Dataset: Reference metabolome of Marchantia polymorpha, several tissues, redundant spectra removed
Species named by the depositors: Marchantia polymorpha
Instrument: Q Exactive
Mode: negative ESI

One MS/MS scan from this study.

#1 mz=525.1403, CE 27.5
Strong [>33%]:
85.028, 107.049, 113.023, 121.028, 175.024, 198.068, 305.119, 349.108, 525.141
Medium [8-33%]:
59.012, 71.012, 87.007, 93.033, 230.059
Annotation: Neutral losses: C6H8O6 to 349.108.
